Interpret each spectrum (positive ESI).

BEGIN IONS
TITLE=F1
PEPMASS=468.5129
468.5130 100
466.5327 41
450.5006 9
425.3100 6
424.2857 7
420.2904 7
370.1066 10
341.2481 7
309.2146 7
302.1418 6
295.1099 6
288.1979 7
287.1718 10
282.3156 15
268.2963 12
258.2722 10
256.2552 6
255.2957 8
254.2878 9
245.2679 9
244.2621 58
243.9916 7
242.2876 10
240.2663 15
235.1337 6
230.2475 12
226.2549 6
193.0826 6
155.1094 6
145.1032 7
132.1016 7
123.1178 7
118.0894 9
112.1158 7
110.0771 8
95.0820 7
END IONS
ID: Tentative composition C31H66NO+. A better scan would help confirm this. tR 10.4 min.

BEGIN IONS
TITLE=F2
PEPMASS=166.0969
148.0753 8
135.0975 7
133.0925 9
127.9916 5
127.0510 8
126.0581 7
125.0857 9
125.0269 4
124.0868 100 C6H10N3+ loss of C2H2O
123.0856 11
120.0779 7
109.0615 7
108.0590 6
107.0626 12
106.0672 11
104.0469 6
103.0548 8
93.0709 7
87.9651 4
END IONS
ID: C8H12N3O+; most likely C8H11N3O as [M+H]+. No structure assigned. A better scan would help confirm this. tR 10.1 min.

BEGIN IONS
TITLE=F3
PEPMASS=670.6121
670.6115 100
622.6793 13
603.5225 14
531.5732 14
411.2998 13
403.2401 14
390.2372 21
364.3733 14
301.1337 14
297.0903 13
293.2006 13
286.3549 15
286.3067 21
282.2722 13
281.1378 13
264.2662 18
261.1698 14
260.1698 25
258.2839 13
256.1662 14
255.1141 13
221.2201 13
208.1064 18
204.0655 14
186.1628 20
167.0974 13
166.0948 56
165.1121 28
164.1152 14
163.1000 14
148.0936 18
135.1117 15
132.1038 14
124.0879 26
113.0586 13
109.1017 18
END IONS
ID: Tentative composition C42H81NNaO3+. This ion alone may not settle the call. tR 10.3 min.

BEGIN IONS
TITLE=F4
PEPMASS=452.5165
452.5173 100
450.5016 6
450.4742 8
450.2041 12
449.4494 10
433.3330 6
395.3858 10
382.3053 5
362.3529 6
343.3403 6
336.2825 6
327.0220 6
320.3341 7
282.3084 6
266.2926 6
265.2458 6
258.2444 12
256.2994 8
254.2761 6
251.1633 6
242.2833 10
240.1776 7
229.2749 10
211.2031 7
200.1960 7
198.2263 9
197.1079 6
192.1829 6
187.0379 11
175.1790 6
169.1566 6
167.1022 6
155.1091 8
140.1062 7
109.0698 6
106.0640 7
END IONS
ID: Tentative composition C31H66N+. tR 10.5 min.

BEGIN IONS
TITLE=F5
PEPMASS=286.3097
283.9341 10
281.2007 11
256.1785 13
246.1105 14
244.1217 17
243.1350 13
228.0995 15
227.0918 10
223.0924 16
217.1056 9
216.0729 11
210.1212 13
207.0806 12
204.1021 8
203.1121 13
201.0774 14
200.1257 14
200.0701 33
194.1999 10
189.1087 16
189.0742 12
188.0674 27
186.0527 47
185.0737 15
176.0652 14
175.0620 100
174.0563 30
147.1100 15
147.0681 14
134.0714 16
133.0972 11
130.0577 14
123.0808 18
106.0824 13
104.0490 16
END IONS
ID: Not annotated. tR 10.3 min.

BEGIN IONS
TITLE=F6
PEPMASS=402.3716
402.3684 41 precursor
359.2455 7
335.3101 5
332.3173 8
331.1550 6
326.2857 4
321.2779 8
312.1436 6
306.7408 6
291.2293 6
283.2714 5
273.1586 5
264.2692 5 C18H34N+
240.2671 4 C16H34N+
214.1022 5
211.1282 8
209.1945 8
184.0700 6
180.1766 8
179.1028 7
172.1300 4
155.1092 9
153.0857 6
151.0924 11
150.0901 100 C9H12NO+
149.0883 6
148.1093 7
133.0789 6
132.1026 7
132.0787 32
119.0846 6 C9H11+
117.0585 14
107.0860 8 C8H11+
107.0696 6
105.0674 5
93.0690 6 C7H9+
END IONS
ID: Tentative composition C27H48NO+. tR 10.2 min.

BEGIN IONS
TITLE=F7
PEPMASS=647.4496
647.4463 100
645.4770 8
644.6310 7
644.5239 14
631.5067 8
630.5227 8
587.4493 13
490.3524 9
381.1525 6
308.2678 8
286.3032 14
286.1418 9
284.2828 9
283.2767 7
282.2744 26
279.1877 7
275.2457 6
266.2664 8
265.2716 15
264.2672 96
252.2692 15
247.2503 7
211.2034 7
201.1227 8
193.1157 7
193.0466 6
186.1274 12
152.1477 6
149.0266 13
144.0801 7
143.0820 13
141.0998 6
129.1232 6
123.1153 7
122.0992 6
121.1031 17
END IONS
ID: Tentative composition C36H64NaO8+. This ion alone may not settle the call. Some main peaks are unassigned, so the spectrum may be mixed. tR 10.3 min.

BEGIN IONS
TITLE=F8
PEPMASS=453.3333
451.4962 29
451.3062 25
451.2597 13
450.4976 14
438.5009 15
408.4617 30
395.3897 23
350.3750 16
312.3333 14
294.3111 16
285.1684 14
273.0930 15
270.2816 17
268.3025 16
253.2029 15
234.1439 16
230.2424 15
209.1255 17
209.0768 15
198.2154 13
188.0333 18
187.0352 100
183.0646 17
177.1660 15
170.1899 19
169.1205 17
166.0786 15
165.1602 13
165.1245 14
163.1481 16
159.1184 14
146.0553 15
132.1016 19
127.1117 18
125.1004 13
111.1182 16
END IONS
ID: Tentative composition C30H45O3+. Some main peaks are unassigned, so the spectrum may be mixed. tR 10.3 min.

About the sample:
Organism: Homo sapiens
Acquired on: maXis
Clinical group: cystic fibrosis
Material: cystic fibrosis sputum
Dose: pH 6.5
Treatment: culture in medium at set pH
Dataset: WinCF pH Experiment Dec 2015
Accession: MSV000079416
